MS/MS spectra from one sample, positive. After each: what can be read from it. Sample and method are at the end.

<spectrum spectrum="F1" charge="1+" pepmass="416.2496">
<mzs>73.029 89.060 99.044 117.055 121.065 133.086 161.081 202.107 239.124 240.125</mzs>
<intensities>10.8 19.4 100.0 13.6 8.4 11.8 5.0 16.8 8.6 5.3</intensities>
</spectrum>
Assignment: Ion C17H38NO10+, likely [M+NH4]+ of C17H34O10; structure open. This scan alone may not settle the call. Elutes at 2.6 min.
Fragment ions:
- m/z 73.029 C3H5O2+
- m/z 89.060 C4H9O2+
- m/z 99.044 C5H7O2+
- m/z 117.055 C5H9O3+
- m/z 121.065 C8H9O+
- m/z 133.086 C6H13O3+
- m/z 161.081 C7H13O4+
- m/z 202.107 C9H16NO4+
Ranked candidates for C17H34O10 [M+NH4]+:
- O=C(O)CCOCCOCCOCCOCCOCCOCCOCCO: 21%
- O=C(CCOCCOCCOCCOCCOCCOCCO)OCCO (in silico): 4%
- other: 75%

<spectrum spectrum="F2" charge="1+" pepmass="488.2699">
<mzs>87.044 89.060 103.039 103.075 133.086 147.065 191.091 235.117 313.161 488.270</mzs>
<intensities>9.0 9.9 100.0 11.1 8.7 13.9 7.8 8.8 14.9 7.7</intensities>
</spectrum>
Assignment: Ion C20H42NO12+, likely [M+NH4]+ of C20H38O12; structure open. Class: Carboxylic acids and derivatives. Elutes at 2.7 min.
Fragment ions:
- m/z 87.044 C4H7O2+
- m/z 89.060 C4H9O2+
- m/z 103.039 C4H7O3+
- m/z 103.075 C5H11O2+
- m/z 133.086 C6H13O3+
- m/z 147.065 C6H11O4+
- m/z 191.091 C8H15O5+
- m/z 235.117 C10H19O6+
- m/z 488.270 C20H42NO12+ precursor
Ranked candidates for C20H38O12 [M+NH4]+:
- CCOC(=O)COCCOCCOCCOCCOCCOCCOCCOCC(=O)O (in silico): 15%
- COC(=O)CCOCCOCCOCCOCCOCCOCCOCCOCC(=O)O: 13%
- COC(=O)COCCOCCOCCOCCOCCOCCOCCOCC(=O)OC: 4%
- CC(=O)OCCOCCOCCOCCOCCOCCOCCOCCOCC(=O)O: 3%
- other: 65%

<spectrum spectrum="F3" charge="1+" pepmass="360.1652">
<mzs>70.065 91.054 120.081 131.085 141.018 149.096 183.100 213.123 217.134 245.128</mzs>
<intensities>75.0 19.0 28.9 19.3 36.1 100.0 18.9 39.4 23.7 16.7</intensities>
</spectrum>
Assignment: Ion formula probably C16H26NO8+. Elutes at 2.6 min.
Fragment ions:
- m/z 91.054 C7H7+
- m/z 131.085 C10H11+
- m/z 141.018 C6H5O4+
- m/z 149.096 C10H13O+

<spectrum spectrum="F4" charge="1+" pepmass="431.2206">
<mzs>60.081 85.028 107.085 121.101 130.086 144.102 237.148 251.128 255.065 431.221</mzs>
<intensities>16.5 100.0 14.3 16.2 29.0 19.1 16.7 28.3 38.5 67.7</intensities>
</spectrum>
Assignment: Ion formula probably C20H35N2O6S+. Elutes at 2.7 min.
Fragment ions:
- m/z 60.081 C3H10N+
- m/z 85.028 C4H5O2+
- m/z 107.085 C8H11+
- m/z 121.101 C9H13+
- m/z 130.086 C6H12NO2+
- m/z 144.102 C7H14NO2+
- m/z 237.148 C14H21O3+
- m/z 251.128 C14H19O4+
- m/z 255.065 C7H15N2O6S+
- m/z 431.221 C20H35N2O6S+ precursor

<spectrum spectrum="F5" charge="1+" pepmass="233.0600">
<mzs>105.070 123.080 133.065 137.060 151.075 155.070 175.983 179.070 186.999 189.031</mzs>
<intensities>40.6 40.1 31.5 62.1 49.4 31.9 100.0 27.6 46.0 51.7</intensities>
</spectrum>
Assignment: By mass alone: 155.070 C8H11O3+. Elutes at 2.7 min.

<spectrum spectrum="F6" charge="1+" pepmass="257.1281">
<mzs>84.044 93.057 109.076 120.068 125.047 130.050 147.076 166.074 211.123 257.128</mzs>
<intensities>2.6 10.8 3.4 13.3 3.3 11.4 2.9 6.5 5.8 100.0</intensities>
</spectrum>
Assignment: Ion formula probably C15H17N2O2+. Elutes at 2.7 min.
Fragment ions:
- m/z 84.044 C4H6NO+
- m/z 93.057 C6H7N+•
- m/z 109.076 C6H9N2+
- m/z 120.068 C7H8N2+•
- m/z 125.047 C6H7NO2+•
- m/z 166.074 C8H10N2O2+•
- m/z 211.123 C14H15N2+ loss of CH2O2
- m/z 257.128 C15H17N2O2+ precursor

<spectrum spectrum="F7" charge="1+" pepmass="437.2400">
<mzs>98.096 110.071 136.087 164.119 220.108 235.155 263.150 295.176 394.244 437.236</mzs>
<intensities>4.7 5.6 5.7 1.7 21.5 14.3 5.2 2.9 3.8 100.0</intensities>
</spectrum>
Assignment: By mass alone: 136.087 C7H10N3+, 110.071 C5H8N3+, 98.096 C6H12N+. Formula candidates: C21H33N4O6+ (93% of fragment height). Elutes at 2.6 min.

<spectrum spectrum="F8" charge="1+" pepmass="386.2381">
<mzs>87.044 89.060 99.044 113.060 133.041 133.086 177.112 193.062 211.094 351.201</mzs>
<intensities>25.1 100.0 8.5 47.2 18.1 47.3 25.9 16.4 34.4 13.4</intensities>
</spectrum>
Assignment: Ion C16H36NO9+, likely [M+NH4]+ of C16H32O9; structure open. Elutes at 2.7 min.
Fragment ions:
- m/z 87.044 C4H7O2+
- m/z 89.060 C4H9O2+
- m/z 99.044 C5H7O2+
- m/z 113.060 C6H9O2+
- m/z 133.086 C6H13O3+
- m/z 177.112 C8H17O4+
- m/z 351.201 C16H31O8+ loss of H2O + NH3

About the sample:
Species: Homo sapiens
Mass spectrometer: Q Exactive
Preparation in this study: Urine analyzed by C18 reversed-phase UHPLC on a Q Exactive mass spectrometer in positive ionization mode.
Run details: method: C18 RP-UHPLC positive mode, Q Exactive; clinical group: healthy; material: urine
Study: SEED Grants - - Urine
